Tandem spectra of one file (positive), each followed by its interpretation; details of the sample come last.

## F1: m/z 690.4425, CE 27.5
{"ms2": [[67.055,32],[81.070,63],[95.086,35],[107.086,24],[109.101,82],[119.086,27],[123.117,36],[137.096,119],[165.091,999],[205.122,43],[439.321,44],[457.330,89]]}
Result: Ion formula probably C35H64NO12+.
Peaks:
81.070 C6H9+
109.101 C8H13+
137.096 C9H13O+
165.091 C10H13O2+
205.122 C13H17O2+

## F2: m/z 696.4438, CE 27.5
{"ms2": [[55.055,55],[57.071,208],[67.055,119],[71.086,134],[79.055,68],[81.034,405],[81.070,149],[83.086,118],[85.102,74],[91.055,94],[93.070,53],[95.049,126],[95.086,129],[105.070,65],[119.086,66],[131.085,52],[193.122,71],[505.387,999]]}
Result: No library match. Formula candidates: C34H67NO11P+ 0.64; C36H62N3O10+ 0.09. If C34H67NO11P+: assigned ions: 505.387 C31H53O5+, 193.122 C12H17O2+, 131.085 C10H11+, 119.086 C9H11+, 105.070 C8H9+, 95.086 C7H11+, 95.049 C6H7O+, 93.070 C7H9+, 91.055 C7H7+, 85.102 C6H13+, 83.086 C6H11+, 81.070 C6H9+, 81.034 C5H5O+, 79.055 C6H7+, 71.086 C5H11+, 67.055 C5H7+, 57.071 C4H9+, 55.055 C4H7+.

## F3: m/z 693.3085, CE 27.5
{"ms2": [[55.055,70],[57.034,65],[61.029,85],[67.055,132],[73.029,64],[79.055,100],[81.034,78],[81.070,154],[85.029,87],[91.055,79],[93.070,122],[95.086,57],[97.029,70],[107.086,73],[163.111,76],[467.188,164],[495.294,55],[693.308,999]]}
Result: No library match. Formula candidates: C33H50NaO14+ 0.27. By mass alone: 107.086 C8H11+, 97.029 C5H5O2+, 95.086 C7H11+, 93.070 C7H9+, 91.055 C7H7+, 85.029 C4H5O2+, 81.070 C6H9+, 81.034 C5H5O+, 79.055 C6H7+, 73.029 C3H5O2+, 67.055 C5H7+, 61.029 C2H5O2+, 57.034 C3H5O+. Often a marker: 91.055 (benzyl or tropylium); isomers are possible.

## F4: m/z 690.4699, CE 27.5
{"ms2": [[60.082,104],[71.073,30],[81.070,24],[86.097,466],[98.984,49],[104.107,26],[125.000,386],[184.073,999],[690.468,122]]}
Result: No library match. Formula candidates: C36H69NO9P+ 0.83. If right, neutral C36H68NO9P, [M+H]+. If C36H69NO9P+: main product ions: 184.073 C5H15NO4P+, 125.000 C2H6O4P+, 98.984 H4O4P+, 86.097 C5H12N+, 60.082 C3H10N+.

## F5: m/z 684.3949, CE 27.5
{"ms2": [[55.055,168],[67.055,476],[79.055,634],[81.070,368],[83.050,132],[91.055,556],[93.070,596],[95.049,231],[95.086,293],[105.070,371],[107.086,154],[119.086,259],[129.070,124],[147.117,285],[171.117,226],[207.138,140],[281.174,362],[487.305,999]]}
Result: C35H58NO12+; most likely C35H54O12 as [M+NH4]+. No structure assigned.
Peaks:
55.055 C4H7+
67.055 C5H7+
79.055 C6H7+
81.070 C6H9+
83.050 C5H7O+
91.055 C7H7+
93.070 C7H9+
95.049 C6H7O+
95.086 C7H11+
105.070 C8H9+
107.086 C8H11+
119.086 C9H11+
129.070 C10H9+
147.117 C11H15+
171.117 C13H15+
207.138 C13H19O2+
281.174 C16H25O4+
487.305 C29H43O6+ loss of C6H15NO6

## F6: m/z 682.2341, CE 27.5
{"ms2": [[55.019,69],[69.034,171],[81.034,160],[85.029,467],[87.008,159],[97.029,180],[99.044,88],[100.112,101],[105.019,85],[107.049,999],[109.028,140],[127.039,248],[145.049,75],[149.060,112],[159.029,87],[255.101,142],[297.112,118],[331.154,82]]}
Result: Ion formula probably C31H40NO16+.
Peaks:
55.019 C3H3O+
69.034 C4H5O+
81.034 C5H5O+
85.029 C4H5O2+
87.008 C3H3O3+
97.029 C5H5O2+
99.044 C5H7O2+
105.019 C3H5O4+
107.049 C7H7O+
109.028 C6H5O2+
127.039 C6H7O3+
145.049 C6H9O4+
149.060 C9H9O2+
159.029 C6H7O5+
255.101 C16H15O3+
297.112 C18H17O4+
331.154 C19H23O5+

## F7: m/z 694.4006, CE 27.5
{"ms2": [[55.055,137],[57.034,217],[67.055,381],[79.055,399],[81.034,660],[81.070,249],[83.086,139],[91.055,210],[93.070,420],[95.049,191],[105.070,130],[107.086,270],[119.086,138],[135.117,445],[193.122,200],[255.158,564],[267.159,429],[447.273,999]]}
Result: C33H60NO14+; most likely C33H56O14 as [M+NH4]+. No structure assigned.
Peaks:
55.055 C4H7+
57.034 C3H5O+
67.055 C5H7+
79.055 C6H7+
81.034 C5H5O+
81.070 C6H9+
83.086 C6H11+
91.055 C7H7+
93.070 C7H9+
95.049 C6H7O+
105.070 C8H9+
107.086 C8H11+
119.086 C9H11+
135.117 C10H15+
193.122 C12H17O2+
255.158 C14H23O4+
267.159 C15H23O4+

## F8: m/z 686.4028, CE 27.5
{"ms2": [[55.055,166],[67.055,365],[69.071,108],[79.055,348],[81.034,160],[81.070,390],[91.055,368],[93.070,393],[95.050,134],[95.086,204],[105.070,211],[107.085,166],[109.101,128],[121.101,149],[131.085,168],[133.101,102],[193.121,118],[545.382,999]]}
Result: Ion formula probably C35H61NO10P+.
Peaks:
55.055 C4H7+
67.055 C5H7+
69.071 C5H9+
79.055 C6H7+
81.034 C5H5O+
81.070 C6H9+
91.055 C7H7+
93.070 C7H9+
95.050 C6H7O+
95.086 C7H11+
105.070 C8H9+
107.085 C8H11+
109.101 C8H13+
121.101 C9H13+
131.085 C10H11+
133.101 C10H13+

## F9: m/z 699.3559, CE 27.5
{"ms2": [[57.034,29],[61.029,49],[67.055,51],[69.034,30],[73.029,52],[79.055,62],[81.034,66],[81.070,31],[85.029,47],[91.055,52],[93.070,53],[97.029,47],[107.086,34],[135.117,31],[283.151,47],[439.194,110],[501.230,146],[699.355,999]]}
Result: Ion formula probably C33H56NaO14+.
Peaks:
57.034 C3H5O+
61.029 C2H5O2+
67.055 C5H7+
69.034 C4H5O+
73.029 C3H5O2+
79.055 C6H7+
81.034 C5H5O+
81.070 C6H9+
85.029 C4H5O2+
91.055 C7H7+
93.070 C7H9+
97.029 C5H5O2+
107.086 C8H11+
135.117 C10H15+
283.151 C13H24NaO5+
439.194 C20H32NaO9+
501.230 C22H38NaO11+ loss of C11H18O3
699.355 C33H56NaO14+ (precursor)

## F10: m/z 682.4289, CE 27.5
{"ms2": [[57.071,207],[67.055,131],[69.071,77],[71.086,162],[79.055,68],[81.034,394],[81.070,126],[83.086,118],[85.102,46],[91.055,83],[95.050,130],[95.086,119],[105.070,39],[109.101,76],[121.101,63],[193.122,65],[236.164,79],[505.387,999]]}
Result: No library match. No formula scored well. By mass alone: 121.101 C9H13+, 109.101 C8H13+, 95.086 C7H11+, 95.050 C6H7O+, 91.055 C7H7+, 83.086 C6H11+, 81.070 C6H9+, 81.034 C5H5O+, 79.055 C6H7+, 71.086 C5H11+, 69.071 C5H9+, 67.055 C5H7+.

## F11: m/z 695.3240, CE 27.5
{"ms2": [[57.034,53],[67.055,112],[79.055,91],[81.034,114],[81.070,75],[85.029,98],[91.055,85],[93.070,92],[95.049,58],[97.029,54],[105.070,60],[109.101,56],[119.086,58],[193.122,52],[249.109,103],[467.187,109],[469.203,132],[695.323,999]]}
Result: Ion formula probably C33H52NaO14+.
Peaks:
57.034 C3H5O+
67.055 C5H7+
79.055 C6H7+
81.034 C5H5O+
81.070 C6H9+
85.029 C4H5O2+
91.055 C7H7+
93.070 C7H9+
95.049 C6H7O+
97.029 C5H5O2+
105.070 C8H9+
109.101 C8H13+
119.086 C9H11+
193.122 C12H17O2+
249.109 C12H18NaO4+
467.187 C21H32NaO10+
469.203 C21H34NaO10+
695.323 C33H52NaO14+ (precursor)

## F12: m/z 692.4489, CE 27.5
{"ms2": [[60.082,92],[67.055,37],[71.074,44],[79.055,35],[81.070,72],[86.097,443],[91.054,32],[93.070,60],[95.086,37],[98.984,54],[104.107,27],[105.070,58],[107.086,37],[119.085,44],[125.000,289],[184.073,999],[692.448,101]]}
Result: Ion formula probably C35H67NO10P+.
Peaks:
60.082 C3H10N+
81.070 C6H9+
86.097 C5H12N+
93.070 C7H9+
98.984 H4O4P+
105.070 C8H9+
119.085 C9H11+
125.000 C2H6O4P+
184.073 C5H15NO4P+
692.448 C35H67NO10P+ (precursor)

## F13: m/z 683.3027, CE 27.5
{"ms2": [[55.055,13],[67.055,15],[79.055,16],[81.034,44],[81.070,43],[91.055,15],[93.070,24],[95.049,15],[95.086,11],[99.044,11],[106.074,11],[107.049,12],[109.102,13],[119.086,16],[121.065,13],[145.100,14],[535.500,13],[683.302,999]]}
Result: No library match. Formula candidates: C32H47N2O14+ 0.21. By mass alone: 121.065 C8H9O+, 119.086 C9H11+, 109.102 C8H13+, 107.049 C7H7O+, 99.044 C5H7O2+, 95.086 C7H11+, 95.049 C6H7O+, 93.070 C7H9+, 91.055 C7H7+, 81.070 C6H9+, 81.034 C5H5O+, 79.055 C6H7+, 67.055 C5H7+, 55.055 C4H7+. Often a marker: 91.055 (benzyl or tropylium); isomers are possible.

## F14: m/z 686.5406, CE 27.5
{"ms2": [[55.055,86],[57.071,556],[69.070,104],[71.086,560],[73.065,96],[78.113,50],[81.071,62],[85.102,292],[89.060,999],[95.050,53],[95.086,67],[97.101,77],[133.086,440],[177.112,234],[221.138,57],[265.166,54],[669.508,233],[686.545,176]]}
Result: Tentatively CCCCCCCCCCCCCCCOCCOCCOCCOCCOCCOCCOCCOCCOCCOCCO or a related isomer (C35H72O11, [M+NH4]+). Class: Organooxygen compounds.
Peaks:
55.055 C4H7+
57.071 C4H9+
69.070 C5H9+
71.086 C5H11+
73.065 C4H9O+
81.071 C6H9+
85.102 C6H13+
89.060 C4H9O2+
95.050 C6H7O+
95.086 C7H11+
97.101 C7H13+
133.086 C6H13O3+
177.112 C8H17O4+
221.138 C10H21O5+
265.166 C12H25O6+
686.545 C35H76NO11+ (precursor)
Ranked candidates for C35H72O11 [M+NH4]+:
CCCCCCCCCCCCCCCOCCOCCOCCOCCOCCOCCOCCOCCOCCOCCO (0.40)
none of these (0.60)

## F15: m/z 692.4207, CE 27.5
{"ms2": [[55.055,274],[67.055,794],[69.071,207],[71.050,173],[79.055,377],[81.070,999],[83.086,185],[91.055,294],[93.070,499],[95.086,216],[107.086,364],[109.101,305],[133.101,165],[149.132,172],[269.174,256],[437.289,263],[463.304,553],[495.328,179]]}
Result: Ion formula probably C34H62NO13+.
Peaks:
55.055 C4H7+
67.055 C5H7+
69.071 C5H9+
71.050 C4H7O+
79.055 C6H7+
81.070 C6H9+
83.086 C6H11+
91.055 C7H7+
93.070 C7H9+
95.086 C7H11+
107.086 C8H11+
109.101 C8H13+
133.101 C10H13+
149.132 C11H17+
269.174 C15H25O4+
437.289 C25H41O6+

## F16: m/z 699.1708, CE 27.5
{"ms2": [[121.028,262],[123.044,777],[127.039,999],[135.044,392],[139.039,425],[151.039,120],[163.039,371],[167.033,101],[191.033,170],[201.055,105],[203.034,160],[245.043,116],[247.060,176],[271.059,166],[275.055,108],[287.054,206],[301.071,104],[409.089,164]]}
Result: Tentatively O=C(OC1Cc2c(O)cc(O)c(C3c4c(O)cc(O)cc4OC(c4ccc(O)c(O)c4)C3O)c2OC1c1ccc(O)c(O)c1)c1ccc(O)cc1 or a related isomer (C37H30O14, [M+H]+). Class: Flavonoids.
Peaks:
121.028 C7H5O2+
123.044 C7H7O2+
127.039 C6H7O3+
135.044 C8H7O2+
139.039 C7H7O3+
151.039 C8H7O3+
163.039 C9H7O3+
167.033 C8H7O4+
191.033 C10H7O4+
201.055 C12H9O3+
203.034 C11H7O4+
247.060 C13H11O5+
271.059 C15H11O5+
275.055 C14H11O6+
287.054 C15H11O6+
301.071 C16H13O6+

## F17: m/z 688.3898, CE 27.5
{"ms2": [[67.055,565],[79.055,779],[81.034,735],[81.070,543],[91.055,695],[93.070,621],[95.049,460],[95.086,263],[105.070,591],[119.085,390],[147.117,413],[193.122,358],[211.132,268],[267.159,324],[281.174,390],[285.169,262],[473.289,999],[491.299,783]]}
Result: C34H58NO13+; most likely C34H54O13 as [M+NH4]+. No structure assigned.
Peaks:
67.055 C5H7+
79.055 C6H7+
81.034 C5H5O+
81.070 C6H9+
91.055 C7H7+
93.070 C7H9+
95.049 C6H7O+
95.086 C7H11+
105.070 C8H9+
119.085 C9H11+
147.117 C11H15+
193.122 C12H17O2+
211.132 C12H19O3+
267.159 C15H23O4+
281.174 C16H25O4+
285.169 C15H25O5+
491.299 C28H43O7+ loss of C6H15NO6

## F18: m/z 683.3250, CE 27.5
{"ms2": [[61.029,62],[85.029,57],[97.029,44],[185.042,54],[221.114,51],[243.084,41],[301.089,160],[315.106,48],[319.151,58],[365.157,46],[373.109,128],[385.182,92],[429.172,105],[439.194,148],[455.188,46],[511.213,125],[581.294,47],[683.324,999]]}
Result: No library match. Formula candidates: C32H52NaO14+ 0.31. By mass alone: 97.029 C5H5O2+, 85.029 C4H5O2+, 61.029 C2H5O2+.

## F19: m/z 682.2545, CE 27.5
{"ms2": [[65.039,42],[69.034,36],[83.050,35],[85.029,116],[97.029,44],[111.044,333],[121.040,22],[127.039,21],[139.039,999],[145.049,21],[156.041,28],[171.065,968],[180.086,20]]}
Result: Ion formula probably C28H44NO18+.
Peaks:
65.039 C5H5+
85.029 C4H5O2+
97.029 C5H5O2+
111.044 C6H7O2+
139.039 C7H7O3+
171.065 C8H11O4+

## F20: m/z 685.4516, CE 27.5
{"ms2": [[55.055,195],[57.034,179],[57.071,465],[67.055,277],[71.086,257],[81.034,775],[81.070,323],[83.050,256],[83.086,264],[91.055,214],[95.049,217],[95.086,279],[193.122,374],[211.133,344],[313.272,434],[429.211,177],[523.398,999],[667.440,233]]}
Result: Ion formula probably C37H65O11+.
Peaks:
55.055 C4H7+
57.034 C3H5O+
57.071 C4H9+
67.055 C5H7+
71.086 C5H11+
81.034 C5H5O+
81.070 C6H9+
83.050 C5H7O+
83.086 C6H11+
91.055 C7H7+
95.049 C6H7O+
95.086 C7H11+
193.122 C12H17O2+
211.133 C12H19O3+
429.211 C21H33O9+
523.398 C31H55O6+ loss of C6H10O5
667.440 C37H63O10+ loss of H2O

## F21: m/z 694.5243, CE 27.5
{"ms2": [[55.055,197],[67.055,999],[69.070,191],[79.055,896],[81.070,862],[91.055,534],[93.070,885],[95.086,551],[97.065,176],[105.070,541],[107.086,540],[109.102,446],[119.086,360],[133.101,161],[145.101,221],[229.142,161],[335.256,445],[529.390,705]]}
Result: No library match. No formula scored well. By mass alone: 145.101 C11H13+, 133.101 C10H13+, 119.086 C9H11+, 109.102 C8H13+, 107.086 C8H11+, 105.070 C8H9+, 97.065 C6H9O+, 95.086 C7H11+, 93.070 C7H9+, 91.055 C7H7+, 81.070 C6H9+, 79.055 C6H7+, 69.070 C5H9+, 67.055 C5H7+, 55.055 C4H7+. Often a marker: 91.055 (benzyl or tropylium); isomers are possible.

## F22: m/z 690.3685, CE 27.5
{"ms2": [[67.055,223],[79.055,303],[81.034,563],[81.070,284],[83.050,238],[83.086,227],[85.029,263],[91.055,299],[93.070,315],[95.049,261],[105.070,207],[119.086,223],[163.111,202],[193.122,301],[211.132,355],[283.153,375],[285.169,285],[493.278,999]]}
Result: A weak lead: MGDG 24:5;O4, C33H52O14, [M+NH4]+.
Peaks:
67.055 C5H7+
79.055 C6H7+
81.034 C5H5O+
81.070 C6H9+
83.050 C5H7O+
83.086 C6H11+
85.029 C4H5O2+
91.055 C7H7+
93.070 C7H9+
95.049 C6H7O+
105.070 C8H9+
119.086 C9H11+
163.111 C11H15O+
193.122 C12H17O2+
211.132 C12H19O3+
283.153 C15H23O5+
285.169 C15H25O5+
493.278 C27H41O8+ loss of C6H15NO6

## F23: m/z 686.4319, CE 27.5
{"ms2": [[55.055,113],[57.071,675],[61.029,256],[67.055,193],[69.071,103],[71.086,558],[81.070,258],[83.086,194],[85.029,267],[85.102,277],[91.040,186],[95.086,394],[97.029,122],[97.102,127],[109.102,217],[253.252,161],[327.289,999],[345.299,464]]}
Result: Ion formula probably C32H64NO14+.
Peaks:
55.055 C4H7+
57.071 C4H9+
61.029 C2H5O2+
67.055 C5H7+
69.071 C5H9+
71.086 C5H11+
81.070 C6H9+
83.086 C6H11+
85.029 C4H5O2+
85.102 C6H13+
91.040 C3H7O3+
95.086 C7H11+
97.029 C5H5O2+
97.102 C7H13+
109.102 C8H13+
253.252 C17H33O+
327.289 C20H39O3+
345.299 C20H41O4+

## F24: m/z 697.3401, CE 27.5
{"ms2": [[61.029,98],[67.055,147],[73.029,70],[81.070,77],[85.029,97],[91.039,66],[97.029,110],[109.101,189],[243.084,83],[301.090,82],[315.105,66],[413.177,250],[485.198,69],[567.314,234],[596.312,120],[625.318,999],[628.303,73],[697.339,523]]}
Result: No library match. Formula candidates: C30H53N2O16+ 0.45; C39H53O9S+ 0.11. By mass alone: 109.101 C8H13+, 97.029 C5H5O2+, 91.039 C3H7O3+, 85.029 C4H5O2+, 81.070 C6H9+, 73.029 C3H5O2+, 67.055 C5H7+, 61.029 C2H5O2+.

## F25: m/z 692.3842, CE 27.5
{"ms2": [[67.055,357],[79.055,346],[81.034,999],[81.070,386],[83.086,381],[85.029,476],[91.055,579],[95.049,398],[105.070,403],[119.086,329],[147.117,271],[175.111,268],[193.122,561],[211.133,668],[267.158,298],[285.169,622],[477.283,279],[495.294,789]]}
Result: A weak lead: MGDG 24:4;O4, C33H54O14, [M+NH4]+.
Peaks:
67.055 C5H7+
79.055 C6H7+
81.034 C5H5O+
81.070 C6H9+
83.086 C6H11+
85.029 C4H5O2+
91.055 C7H7+
95.049 C6H7O+
105.070 C8H9+
119.086 C9H11+
147.117 C11H15+
175.111 C12H15O+
193.122 C12H17O2+
211.133 C12H19O3+
267.158 C15H23O4+
285.169 C15H25O5+
495.294 C27H43O8+ loss of C6H15NO6

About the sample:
Source given for the study: Cercis glabra
Mass spectrometer: Q Exactive
Title: Reference metabolome of Cercis glabra, several tissues, redundant spectra removed
